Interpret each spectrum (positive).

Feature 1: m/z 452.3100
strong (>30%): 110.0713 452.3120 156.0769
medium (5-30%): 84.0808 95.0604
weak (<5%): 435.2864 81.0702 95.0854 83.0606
Candidate ion formulas, none certain: C24H42N3O5+ 0.79. The first would be C24H41N3O5 as [M+H]+. If C24H42N3O5+: fragment formulas: 435.2864 C24H39N2O5+, 156.0769 C6H10N3O2+, 110.0713 C5H8N3+, 95.0604 C5H7N2+, 84.0808 C5H10N+. RT 3.8 min.

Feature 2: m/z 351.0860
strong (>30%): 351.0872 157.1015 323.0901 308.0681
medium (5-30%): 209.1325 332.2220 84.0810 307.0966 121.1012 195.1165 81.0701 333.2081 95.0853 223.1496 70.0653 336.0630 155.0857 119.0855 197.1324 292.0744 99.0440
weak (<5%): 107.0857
Neutral losses: CO2 to 307.0966. Low-mass fragments fit 157.1015 C12H13+, 155.0857 C12H11+, 121.1012 C9H13+, 119.0855 C9H11+, 107.0857 C8H11+, 99.0440 C5H7O2+, 95.0853 C7H11+, 84.0810 C5H10N+, 81.0701 C6H9+, 70.0653 C4H8N+. RT 3.9 min.

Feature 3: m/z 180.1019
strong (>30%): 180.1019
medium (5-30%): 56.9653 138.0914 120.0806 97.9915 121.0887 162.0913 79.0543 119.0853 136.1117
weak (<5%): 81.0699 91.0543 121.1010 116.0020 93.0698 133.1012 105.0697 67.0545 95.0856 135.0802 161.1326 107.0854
Ion formula C10H14NO2+; adduct and structure open. Estimated probability 0.99. RT 3.8 min.
Annotated peaks: 180.1019 C10H14NO2+ precursor; 162.0913 C10H12NO+ (H2O lost); 138.0914 C8H12NO+ (C2H2O lost); 136.1117 C9H14N+ (CO2 lost); 135.0802 C9H11O+ (CH3NO lost); 121.1010 C9H13+ (CHNO2 lost); 121.0887 C8H11N+•; 120.0806 C8H10N+ (C2H4O2 lost); 119.0853 C9H11+ (CH3NO2 lost); 107.0854 C8H11+ (C2H3NO2 lost); 105.0697 C8H9+ (C2H5NO2 lost); 95.0856 C7H11+ (C3H3NO2 lost); 93.0698 C7H9+ (C3H5NO2 lost); 91.0543 C7H7+ (C3H7NO2 lost); 81.0699 C6H9+ (C4H5NO2 lost); 79.0543 C6H7+; 67.0545 C5H7+

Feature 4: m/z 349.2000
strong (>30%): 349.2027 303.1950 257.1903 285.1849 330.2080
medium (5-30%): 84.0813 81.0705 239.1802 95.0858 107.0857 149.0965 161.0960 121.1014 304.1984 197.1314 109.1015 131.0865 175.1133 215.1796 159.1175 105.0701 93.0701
Neutral losses: CH2O2 to 303.1950, CH2O2 + H2O to 285.1849. Low-mass fragments fit 159.1175 C12H15+, 149.0965 C10H13O+, 121.1014 C9H13+, 109.1015 C8H13+, 107.0857 C8H11+, 105.0701 C8H9+, 95.0858 C7H11+, 93.0701 C7H9+, 84.0813 C5H10N+, 81.0705 C6H9+. RT 3.9 min.

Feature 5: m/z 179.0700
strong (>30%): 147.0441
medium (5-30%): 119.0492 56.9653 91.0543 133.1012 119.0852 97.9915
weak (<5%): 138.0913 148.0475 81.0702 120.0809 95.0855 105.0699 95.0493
[M+H]+ of C10H10O3; best candidate, uncertain: Methyl 4-hydroxycinnamate, COC(=O)C=Cc1ccc(O)cc1. Estimated probability 0.64. RT 3.8 min.
Chance of each structure for C10H10O3 [M+H]+: Methyl 4-hydroxycinnamate, COC(=O)C=Cc1ccc(O)cc1 (0.64); methyl (2E)-3-(3-hydroxyphenyl)acrylate, COC(=O)C=Cc1cccc(O)c1 (0.04); none of these (0.32)
Annotated peaks: 147.0441 C9H7O2+ (CH4O lost); 119.0492 C8H7O+ (C2H4O2 lost); 91.0543 C7H7+ (C3H4O3 lost); 81.0702 C6H9+ (C4H2O3 lost)

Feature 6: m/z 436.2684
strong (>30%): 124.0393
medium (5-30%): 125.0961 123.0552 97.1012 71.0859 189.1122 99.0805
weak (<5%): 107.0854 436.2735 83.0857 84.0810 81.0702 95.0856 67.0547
Candidate ion formulas, none certain: C24H38NO6+ 0.69. If C24H38NO6+: fragment formulas: 189.1122 C9H17O4+, 125.0961 C8H13O+, 107.0854 C8H11+, 99.0805 C6H11O+, 97.1012 C7H13+, 83.0857 C6H11+, 71.0859 C5H11+. RT 3.9 min.

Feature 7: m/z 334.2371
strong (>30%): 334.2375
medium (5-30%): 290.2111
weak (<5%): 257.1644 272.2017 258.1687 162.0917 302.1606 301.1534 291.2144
Best ion formula, uncertain: C20H32NO3+. This scan alone may not settle the call. Estimated probability 0.80. RT 3.9 min.
Annotated peaks: 334.2375 C20H32NO3+ precursor; 290.2111 C18H28NO2+ (C2H4O lost); 272.2017 C18H26NO+ (C2H6O2 lost); 162.0917 C10H12NO+

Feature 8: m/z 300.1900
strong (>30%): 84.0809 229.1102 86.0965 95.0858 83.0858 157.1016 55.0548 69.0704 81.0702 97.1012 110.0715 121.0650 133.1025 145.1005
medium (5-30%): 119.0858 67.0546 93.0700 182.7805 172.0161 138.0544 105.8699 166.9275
Low-mass fragments fit 121.0650 C8H9O+, 97.1012 C7H13+, 95.0858 C7H11+, 93.0700 C7H9+, 86.0965 C5H12N+, 84.0809 C5H10N+, 83.0858 C6H11+, 81.0702 C6H9+, 69.0704 C5H9+, 67.0546 C5H7+, 55.0548 C4H7+. RT 3.9 min.

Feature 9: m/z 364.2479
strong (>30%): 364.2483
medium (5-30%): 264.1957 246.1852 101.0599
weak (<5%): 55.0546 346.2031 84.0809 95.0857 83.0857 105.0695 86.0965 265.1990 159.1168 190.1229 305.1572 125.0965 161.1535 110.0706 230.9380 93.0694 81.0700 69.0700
Likely formula C21H33NO4 ([M+H]+, ion C21H34NO4+). Estimated probability 0.81. RT 3.8 min.
Annotated peaks: 364.2483 C21H34NO4+ precursor; 264.1957 C16H26NO2+; 246.1852 C16H24NO+; 190.1229 C12H16NO+; 161.1535 C9H21O2+; 159.1168 C12H15+; 125.0965 C8H13O+; 105.0695 C8H9+; 101.0599 C5H9O2+; 95.0857 C7H11+; 93.0694 C7H9+; 86.0965 C5H12N+; 84.0809 C5H10N+; 83.0857 C6H11+; 81.0700 C6H9+; 69.0700 C5H9+; 55.0546 C4H7+

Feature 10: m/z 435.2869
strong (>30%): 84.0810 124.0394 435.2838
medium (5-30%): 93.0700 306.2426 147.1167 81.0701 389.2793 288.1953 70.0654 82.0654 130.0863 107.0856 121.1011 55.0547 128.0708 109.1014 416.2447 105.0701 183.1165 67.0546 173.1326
Best ion formula, uncertain: C24H39N2O5+. This scan alone may not settle the call. Estimated probability 0.88. RT 3.8 min.
Annotated peaks: 435.2838 C24H39N2O5+ precursor; 389.2793 C23H37N2O3+ (CH2O2 lost); 306.2426 C19H32NO2+; 288.1953 C18H26NO2+; 183.1165 C14H15+; 173.1326 C13H17+; 147.1167 C11H15+; 130.0863 C6H12NO2+; 128.0708 C6H10NO2+; 124.0394 C6H6NO2+; 121.1011 C9H13+; 109.1014 C8H13+; 107.0856 C8H11+; 105.0701 C8H9+; 93.0700 C7H9+; 84.0810 C5H10N+; 82.0654 C5H8N+; 81.0701 C6H9+; 70.0654 C4H8N+; 67.0546 C5H7+; 55.0547 C4H7+

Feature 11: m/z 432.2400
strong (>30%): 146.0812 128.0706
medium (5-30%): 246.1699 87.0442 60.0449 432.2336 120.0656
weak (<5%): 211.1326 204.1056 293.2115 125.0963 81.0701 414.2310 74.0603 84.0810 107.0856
Candidate ion formulas, none certain: C21H38NO6S+ 0.55. The first would be C21H37NO6S as [M+H]+. If C21H38NO6S+: fragments: 293.2115 C18H29O3+, 246.1699 C12H24NO4+, 211.1326 C12H19O3+, 204.1056 C9H18NO2S+, 146.0812 C6H12NO3+, 128.0706 C6H10NO2+, 125.0963 C8H13O+, 120.0656 C4H10NO3+, 87.0442 C4H7O2+, 60.0449 C2H6NO+. RT 3.9 min.

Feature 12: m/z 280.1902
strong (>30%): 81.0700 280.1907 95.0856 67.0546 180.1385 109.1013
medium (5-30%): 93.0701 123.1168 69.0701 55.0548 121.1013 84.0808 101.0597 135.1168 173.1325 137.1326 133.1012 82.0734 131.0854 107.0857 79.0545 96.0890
Best ion formula, uncertain: C16H26NO3+. This scan alone may not settle the call. Estimated probability 0.72. RT 3.8 min.
Annotated peaks: 280.1907 C16H26NO3+ precursor; 180.1385 C11H18NO+; 173.1325 C13H17+; 137.1326 C10H17+; 135.1168 C10H15+; 133.1012 C10H13+; 131.0854 C10H11+; 123.1168 C9H15+; 121.1013 C9H13+; 109.1013 C8H13+; 107.0857 C8H11+; 101.0597 C5H9O2+; 95.0856 C7H11+; 93.0701 C7H9+; 84.0808 C5H10N+; 81.0700 C6H9+; 79.0545 C6H7+; 69.0701 C5H9+; 67.0546 C5H7+; 55.0548 C4H7+

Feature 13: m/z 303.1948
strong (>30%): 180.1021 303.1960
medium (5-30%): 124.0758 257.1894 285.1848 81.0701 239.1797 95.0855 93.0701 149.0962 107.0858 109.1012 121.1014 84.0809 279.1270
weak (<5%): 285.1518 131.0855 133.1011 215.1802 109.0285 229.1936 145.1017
Ion formula C19H27O3+; adduct and structure open. This scan alone may not settle the call. RT 3.9 min.

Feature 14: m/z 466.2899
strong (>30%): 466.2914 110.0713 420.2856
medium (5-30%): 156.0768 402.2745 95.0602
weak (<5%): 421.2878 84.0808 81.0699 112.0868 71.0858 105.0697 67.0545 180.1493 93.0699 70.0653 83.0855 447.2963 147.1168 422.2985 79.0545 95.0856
Best ion formula, uncertain: C24H40N3O6+. Estimated probability 0.64. RT 3.9 min.
Annotated peaks: 466.2914 C24H40N3O6+ precursor; 420.2856 C23H38N3O4+ (CH2O2 lost); 402.2745 C23H36N3O3+ (CH2O2 + H2O lost); 180.1493 C10H18N3+; 156.0768 C6H10N3O2+; 147.1168 C11H15+; 112.0868 C5H10N3+; 110.0713 C5H8N3+; 105.0697 C8H9+; 95.0856 C7H11+; 95.0602 C5H7N2+; 93.0699 C7H9+; 84.0808 C5H10N+; 83.0855 C6H11+; 81.0699 C6H9+; 79.0545 C6H7+; 71.0858 C5H11+; 70.0653 C4H8N+; 67.0545 C5H7+

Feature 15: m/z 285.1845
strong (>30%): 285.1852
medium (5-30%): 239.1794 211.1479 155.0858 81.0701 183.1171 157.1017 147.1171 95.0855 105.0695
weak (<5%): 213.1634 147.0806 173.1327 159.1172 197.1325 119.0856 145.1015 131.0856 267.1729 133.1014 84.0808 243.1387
Neutral losses: C3H6 to 243.1387, CH2O2 to 239.1794. Low-mass fragments fit 173.1327 C13H17+, 159.1172 C12H15+, 157.1017 C12H13+, 155.0858 C12H11+, 147.1171 C11H15+, 145.1015 C11H13+, 133.1014 C10H13+, 131.0856 C10H11+, 119.0856 C9H11+, 105.0695 C8H9+, 95.0855 C7H11+, 84.0808 C5H10N+, 81.0701 C6H9+. RT 3.9 min.

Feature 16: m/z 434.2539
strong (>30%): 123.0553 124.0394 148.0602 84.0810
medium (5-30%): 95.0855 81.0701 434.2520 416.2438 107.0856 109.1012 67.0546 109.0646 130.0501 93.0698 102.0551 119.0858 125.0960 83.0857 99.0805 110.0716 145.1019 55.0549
Neutral losses: H2O to 416.2438. Low-mass fragments fit 145.1019 C11H13+, 130.0501 C5H8NO3+, 125.0960 C8H13O+, 124.0394 C6H6NO2+, 123.0553 C6H7N2O+, 119.0858 C9H11+, 109.1012 C8H13+, 107.0856 C8H11+, 102.0551 C4H8NO2+, 99.0805 C6H11O+, 95.0855 C7H11+, 93.0698 C7H9+, 84.0810 C5H10N+, 83.0857 C6H11+, 81.0701 C6H9+, 67.0546 C5H7+, 55.0549 C4H7+. Candidate ion formulas, none certain: C17H36N7O4S+ 0.09. RT 3.9 min.

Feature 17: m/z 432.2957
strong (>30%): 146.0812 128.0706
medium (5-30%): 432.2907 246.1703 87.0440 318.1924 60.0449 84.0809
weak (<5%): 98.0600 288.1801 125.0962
Best ion formula, uncertain: C22H42NO7+. This scan alone may not settle the call. Estimated probability 0.68. RT 3.8 min.
Annotated peaks: 432.2907 C22H42NO7+ precursor; 318.1924 C15H28NO6+; 288.1801 C14H26NO5+; 246.1703 C12H24NO4+; 146.0812 C6H12NO3+; 128.0706 C6H10NO2+; 125.0962 C8H13O+; 98.0600 C5H8NO+; 87.0440 C4H7O2+; 84.0809 C5H10N+; 60.0449 C2H6NO+

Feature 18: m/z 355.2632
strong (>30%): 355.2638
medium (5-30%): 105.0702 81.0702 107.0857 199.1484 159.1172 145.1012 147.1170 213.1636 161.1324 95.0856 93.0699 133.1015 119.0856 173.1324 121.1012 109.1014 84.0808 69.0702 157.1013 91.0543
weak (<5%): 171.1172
Low-mass fragments fit 173.1324 C13H17+, 171.1172 C13H15+, 161.1324 C12H17+, 159.1172 C12H15+, 157.1013 C12H13+, 147.1170 C11H15+, 145.1012 C11H13+, 133.1015 C10H13+, 121.1012 C9H13+, 119.0856 C9H11+, 109.1014 C8H13+, 107.0857 C8H11+, 105.0702 C8H9+, 95.0856 C7H11+, 93.0699 C7H9+, 91.0543 C7H7+, 84.0808 C5H10N+, 81.0702 C6H9+, 69.0702 C5H9+. RT 3.8 min.

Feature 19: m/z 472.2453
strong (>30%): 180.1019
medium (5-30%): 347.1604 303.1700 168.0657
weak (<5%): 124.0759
Best ion formula, uncertain: C25H34N3O6+. Another ion of the same compound would help confirm this. Estimated probability 0.57. RT 3.8 min.
Annotated peaks: 347.1604 C18H23N2O5+; 303.1700 C17H23N2O3+; 180.1019 C10H14NO2+; 168.0657 C8H10NO3+; 124.0759 C7H10NO+

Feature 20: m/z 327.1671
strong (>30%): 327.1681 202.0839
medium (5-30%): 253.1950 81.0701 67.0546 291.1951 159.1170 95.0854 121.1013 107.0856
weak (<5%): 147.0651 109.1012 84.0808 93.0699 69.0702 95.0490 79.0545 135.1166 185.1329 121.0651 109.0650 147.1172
Best ion formula, uncertain: C17H24N2NaO3+. This scan alone may not settle the call. Estimated probability 0.79. RT 3.9 min.
Annotated peaks: 327.1681 C17H24N2NaO3+ precursor; 202.0839 C10H13NNaO2+; 159.1170 C12H15+; 135.1166 C10H15+; 121.1013 C9H13+; 109.1012 C8H13+; 107.0856 C8H11+; 95.0854 C7H11+; 95.0490 C6H7O+; 93.0699 C7H9+; 84.0808 C5H10N+; 81.0701 C6H9+; 79.0545 C6H7+; 69.0702 C5H9+; 67.0546 C5H7+

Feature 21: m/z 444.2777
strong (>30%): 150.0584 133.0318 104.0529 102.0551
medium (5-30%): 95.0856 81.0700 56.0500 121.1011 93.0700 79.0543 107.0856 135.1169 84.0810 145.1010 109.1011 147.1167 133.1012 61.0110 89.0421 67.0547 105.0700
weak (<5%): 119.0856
Candidate ion formulas, none certain: C23H42NO5S+ 0.88. If C23H42NO5S+: fragment formulas: 150.0584 C5H12NO2S+, 147.1167 C11H15+, 145.1010 C11H13+, 135.1169 C10H15+, 133.1012 C10H13+, 133.0318 C5H9O2S+, 121.1011 C9H13+, 119.0856 C9H11+, 109.1011 C8H13+, 107.0856 C8H11+, 105.0700 C8H9+, 104.0529 C4H10NS+, 102.0551 C4H8NO2+, 95.0856 C7H11+, 93.0700 C7H9+, 89.0421 C4H9S+, 84.0810 C5H10N+, 81.0700 C6H9+, 79.0543 C6H7+, 67.0547 C5H7+, 61.0110 C2H5S+, 56.0500 C3H6N+. RT 3.8 min.

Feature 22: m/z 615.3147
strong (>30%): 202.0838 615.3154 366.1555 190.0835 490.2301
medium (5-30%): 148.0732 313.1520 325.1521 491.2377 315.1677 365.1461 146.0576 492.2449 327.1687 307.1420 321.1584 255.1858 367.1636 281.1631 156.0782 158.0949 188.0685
[M+Na]+ of C33H44N4O6; best candidate, uncertain: Urobilinogen, CCC1=C(C)C(Cc2[nH]c(Cc3[nH]c(CC4NC(=O)C(C)=C4CC)c(C)c3CCC(=O)O)c(CCC(=O)O)c2C)NC1=O. Class: Tetrapyrroles and derivatives. Estimated probability 0.64. RT 3.9 min.
Chance of each structure for C33H44N4O6 [M+Na]+: Urobilinogen, CCC1=C(C)C(Cc2[nH]c(Cc3[nH]c(CC4NC(=O)C(C)=C4CC)c(C)c3CCC(=O)O)c(CCC(=O)O)c2C)NC1=O (0.64); CCC1=C(C)C(Cc2[nH]c(Cc3[nH]c(CC4NC(=O)C(CC)=C4C)c(C)c3CCC(=O)O)c(CCC(=O)O)c2C)NC1=O (0.04); none of these (0.32)
Annotated peaks: 615.3154 C33H44N4NaO6+ precursor; 492.2449 C26H35N3NaO5+; 491.2377 C26H34N3NaO5+•; 490.2301 C26H33N3NaO5+; 366.1555 C19H23N2NaO4+•; 327.1687 C17H24N2NaO3+; 307.1420 C17H20N2NaO2+; 281.1631 C16H22N2NaO+; 255.1858 C17H23N2+; 202.0838 C10H13NNaO2+; 190.0835 C9H13NNaO2+; 188.0685 C9H11NNaO2+; 158.0949 C9H13NNa+; 156.0782 C9H11NNa+; 148.0732 C7H11NNaO+; 146.0576 C7H9NNaO+

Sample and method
Source: Mus musculus
Instrument: Q Exactive
Time: necropsy
Strain: C57BL/6N
Treatment: MV
Sleep: sleep deprivation
Method: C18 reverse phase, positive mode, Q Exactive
Latitude and longitude as deposited: 42.06 N, 87.67 W
Material: stool
Extract: methanol-water (1:1)
Study: ONR Primary - Stool
